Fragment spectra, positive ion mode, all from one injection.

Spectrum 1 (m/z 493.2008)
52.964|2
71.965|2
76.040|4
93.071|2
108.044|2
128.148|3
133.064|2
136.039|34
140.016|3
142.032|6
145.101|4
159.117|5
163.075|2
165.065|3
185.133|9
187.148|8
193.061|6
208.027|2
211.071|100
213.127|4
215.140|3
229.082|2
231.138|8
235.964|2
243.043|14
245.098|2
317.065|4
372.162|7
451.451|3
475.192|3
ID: Tentative formulas, best first: C24H33N2O7S+ (94% of fragment height). Retention 359 s.

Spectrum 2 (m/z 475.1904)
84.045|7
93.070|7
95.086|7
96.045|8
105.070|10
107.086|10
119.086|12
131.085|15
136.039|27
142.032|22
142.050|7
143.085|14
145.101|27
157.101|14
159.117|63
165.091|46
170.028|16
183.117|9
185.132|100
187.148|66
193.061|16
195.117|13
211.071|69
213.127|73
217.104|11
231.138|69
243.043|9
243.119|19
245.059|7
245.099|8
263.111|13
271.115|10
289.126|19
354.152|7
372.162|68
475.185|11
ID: Tentative formulas, best first: C24H31N2O6S+ (96% of fragment height). The first would be C24H30N2O6S as [M+H]+. Assuming C24H31N2O6S+: peaks explained: 372.162 C21H26NO3S+, 354.152 C21H24NO2S+, 289.126 C17H21O2S+, 271.115 C17H19OS+, 263.111 C15H19O2S+, 245.099 C15H17OS+, 231.138 C15H19O2+, 217.104 C14H17S+, 213.127 C15H17O+, 211.071 C9H11N2O4+, 193.061 C9H9N2O3+, 187.148 C14H19+, 185.132 C14H17+, 183.117 C14H15+, 170.028 C7H8NO2S+, 165.091 C10H13O2+, 159.117 C12H15+, 157.101 C12H13+, 145.101 C11H13+, 143.085 C11H11+, 142.050 C6H8NO3+, 142.032 C6H8NOS+, 136.039 C7H6NO2+, 131.085 C10H11+, 119.086 C9H11+, 107.086 C8H11+, 105.070 C8H9+, 96.045 C5H6NO+, 95.086 C7H11+, 93.070 C7H9+, 84.045 C4H6NO+. Retention 354 s.

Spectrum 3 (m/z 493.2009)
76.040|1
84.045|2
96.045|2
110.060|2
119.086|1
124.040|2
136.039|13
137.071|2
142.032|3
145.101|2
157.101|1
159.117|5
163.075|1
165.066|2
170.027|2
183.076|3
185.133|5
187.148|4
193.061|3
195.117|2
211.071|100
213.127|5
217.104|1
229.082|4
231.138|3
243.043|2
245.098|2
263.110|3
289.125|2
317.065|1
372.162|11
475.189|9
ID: Tentative formulas, best first: C24H33N2O7S+ (100% of fragment height). Retention 358 s.

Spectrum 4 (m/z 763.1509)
108.063|2
153.017|4
175.039|10 = C10H7O3+
176.047|25 = C10H8O3+•
177.055|58 = C10H9O3+
224.149|2
257.045|8 = C14H9O5+
277.056|2
285.010|3
285.039|39 = C15H9O6+
286.047|29 = C15H10O6+•
435.108|12 = C24H19O8+
443.686|2
452.451|3
455.171|3
461.087|100 = C25H17O9+
479.098|33 = C25H19O10+
587.118|70 = C31H23O12+
ID: Ion C37H31O18+, likely [M+H]+ of C37H30O18; structure open. Retention 360 s.

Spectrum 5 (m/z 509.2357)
194.996|2
201.214|1
213.007|3
227.051|2
231.219|1
245.062|3
271.041|3
287.037|2 = C9H12NaO9+
289.053|12 = C9H14NaO9+
303.054|3
321.066|2
405.223|1
423.236|5 = C21H36NaO7+ loss of C3H2O3
465.107|2
465.247|23 = C23H38NaO8+ loss of CO2
491.227|7 = C24H36NaO9+ loss of H2O
509.235|100 = C24H38NaO10+ precursor
ID: Ion C24H38NaO10+, likely [M+Na]+ of C24H38O10; structure open. This scan alone may not settle the call. Retention 352 s.

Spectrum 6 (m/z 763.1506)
153.018|7 = C7H5O4+
158.937|1
175.039|14 = C10H7O3+
176.047|30 = C10H8O3+•
177.055|62 = C10H9O3+
257.044|9 = C14H9O5+
285.039|43 = C15H9O6+
286.047|31 = C15H10O6+•
301.071|1
426.338|1
429.057|1
435.107|17 = C24H19O8+
461.086|100 = C25H17O9+
479.097|40 = C25H19O10+
496.526|1
573.491|1
587.118|71 = C31H23O12+
629.276|1
ID: Ion C37H31O18+, likely [M+H]+ of C37H30O18; structure open. Retention 358 s.

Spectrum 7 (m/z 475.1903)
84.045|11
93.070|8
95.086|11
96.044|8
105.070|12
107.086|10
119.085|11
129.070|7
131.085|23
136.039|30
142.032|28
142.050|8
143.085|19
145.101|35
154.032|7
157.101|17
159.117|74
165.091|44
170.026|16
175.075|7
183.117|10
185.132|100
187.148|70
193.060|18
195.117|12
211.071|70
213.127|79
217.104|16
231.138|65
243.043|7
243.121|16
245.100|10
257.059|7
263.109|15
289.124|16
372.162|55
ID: Low-mass fragments fit 159.117 C12H15+, 157.101 C12H13+, 145.101 C11H13+, 143.085 C11H11+, 142.050 C6H8NO3+, 131.085 C10H11+, 129.070 C10H9+, 119.085 C9H11+, 107.086 C8H11+, 105.070 C8H9+, 96.044 C5H6NO+, 95.086 C7H11+, 93.070 C7H9+, 84.045 C4H6NO+. Tentative formulas, best first: C24H31N2O6S+ (100% of fragment height). Retention 355 s.

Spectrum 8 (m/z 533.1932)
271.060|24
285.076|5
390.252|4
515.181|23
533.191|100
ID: Tentative composition C27H31O11+. What was isolated is the M+2 isotope of that ion. Retention 355 s.

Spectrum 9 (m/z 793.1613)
123.939|1
153.018|3
176.047|7
177.054|22 = C10H9O3+
231.891|1
286.914|1
287.054|4 = C15H11O6+
297.040|11 = C16H9O6+
301.071|2
315.050|65 = C16H11O7+
316.058|35 = C16H12O7+•
317.066|2
465.117|18 = C25H21O9+
491.097|60 = C26H19O10+
509.107|15 = C26H21O11+
617.129|100 = C32H25O13+
ID: Tentative composition C38H33O19+. This ion alone may not settle the call. Retention 358 s.

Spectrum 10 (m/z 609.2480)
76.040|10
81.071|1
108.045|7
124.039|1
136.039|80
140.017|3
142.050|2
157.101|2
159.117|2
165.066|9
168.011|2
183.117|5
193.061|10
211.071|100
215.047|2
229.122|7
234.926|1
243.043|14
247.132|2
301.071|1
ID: Low-mass fragments fit 108.045 C6H6NO+, 76.040 C2H6NO2+. Retention 356 s.

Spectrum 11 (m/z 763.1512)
69.933|4
70.984|4
81.093|4
175.039|11 = C10H7O3+
176.047|27 = C10H8O3+•
177.055|55 = C10H9O3+
250.044|5
257.045|9 = C14H9O5+
269.973|4
285.039|47 = C15H9O6+
286.047|32 = C15H10O6+•
335.106|7 = C24H15O2+
335.146|15
435.108|19 = C24H19O8+
461.087|100 = C25H17O9+
479.098|33 = C25H19O10+
587.119|66 = C31H23O12+
588.326|5
674.009|5
746.306|7
ID: Ion C37H31O18+, likely [M+H]+ of C37H30O18; structure open. Retention 361 s.

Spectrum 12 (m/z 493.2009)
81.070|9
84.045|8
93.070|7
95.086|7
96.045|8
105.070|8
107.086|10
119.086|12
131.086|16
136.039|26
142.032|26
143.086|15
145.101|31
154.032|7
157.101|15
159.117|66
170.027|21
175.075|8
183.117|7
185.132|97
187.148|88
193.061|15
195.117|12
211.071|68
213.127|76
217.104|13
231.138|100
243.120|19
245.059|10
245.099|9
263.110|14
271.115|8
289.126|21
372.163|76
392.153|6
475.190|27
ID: Precursor loses H2O to 475.190. Low-mass fragments fit 159.117 C12H15+, 157.101 C12H13+, 145.101 C11H13+, 143.086 C11H11+, 131.086 C10H11+, 119.086 C9H11+, 107.086 C8H11+, 105.070 C8H9+, 96.045 C5H6NO+, 95.086 C7H11+, 93.070 C7H9+, 84.045 C4H6NO+, 81.070 C6H9+. Tentative formulas, best first: C24H33N2O7S+ (100% of fragment height). Retention 355 s.

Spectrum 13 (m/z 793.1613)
103.956|2
135.101|3
153.018|5 = C7H5O4+
176.047|8
177.054|24 = C10H9O3+
220.996|2
240.939|2
287.052|5
297.039|10 = C16H9O6+
315.013|5
315.050|82 = C16H11O7+
316.057|32 = C16H12O7+•
331.227|3
465.118|21 = C25H21O9+
491.097|59 = C26H19O10+
509.109|20 = C26H21O11+
617.128|100 = C32H25O13+
695.132|3
ID: Tentative composition C38H33O19+. This ion alone may not settle the call. Retention 359 s.

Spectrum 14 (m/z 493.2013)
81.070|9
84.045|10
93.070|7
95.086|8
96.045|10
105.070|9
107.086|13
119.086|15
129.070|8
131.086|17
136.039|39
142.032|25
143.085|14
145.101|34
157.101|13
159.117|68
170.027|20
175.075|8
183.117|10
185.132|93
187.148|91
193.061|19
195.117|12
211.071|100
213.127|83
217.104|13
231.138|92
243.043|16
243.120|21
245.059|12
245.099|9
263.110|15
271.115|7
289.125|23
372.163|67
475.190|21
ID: Precursor loses H2O to 475.190. Low-mass fragments fit 159.117 C12H15+, 157.101 C12H13+, 145.101 C11H13+, 143.085 C11H11+, 131.086 C10H11+, 129.070 C10H9+, 119.086 C9H11+, 107.086 C8H11+, 105.070 C8H9+, 96.045 C5H6NO+, 95.086 C7H11+, 93.070 C7H9+, 84.045 C4H6NO+, 81.070 C6H9+. Tentative formulas, best first: C24H33N2O7S+ (100% of fragment height). Retention 361 s.

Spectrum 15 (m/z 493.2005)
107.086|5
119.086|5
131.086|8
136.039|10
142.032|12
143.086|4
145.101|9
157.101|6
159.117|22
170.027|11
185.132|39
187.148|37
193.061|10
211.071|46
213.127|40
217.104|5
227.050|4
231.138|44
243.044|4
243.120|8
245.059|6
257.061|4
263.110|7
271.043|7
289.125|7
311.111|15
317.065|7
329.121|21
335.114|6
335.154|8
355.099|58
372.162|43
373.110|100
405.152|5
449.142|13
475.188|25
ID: Low-mass fragments fit 159.117 C12H15+, 157.101 C12H13+, 145.101 C11H13+, 131.086 C10H11+, 119.086 C9H11+, 107.086 C8H11+. Tentative formulas, best first: C24H33N2O7S+ (89% of fragment height); C20H33N2O12+ (88% of fragment height). Retention 353 s.

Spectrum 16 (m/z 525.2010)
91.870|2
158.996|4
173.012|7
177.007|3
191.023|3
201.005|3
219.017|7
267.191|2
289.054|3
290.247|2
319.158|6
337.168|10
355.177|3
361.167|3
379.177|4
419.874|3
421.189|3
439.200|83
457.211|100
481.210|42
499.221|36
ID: Precursor loses CO2 to 481.210, C3H2O3 to 439.200. Retention 357 s.

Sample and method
Source: Tanacetum parthenium
Acquired on: Orbitrap Fusion
Sample: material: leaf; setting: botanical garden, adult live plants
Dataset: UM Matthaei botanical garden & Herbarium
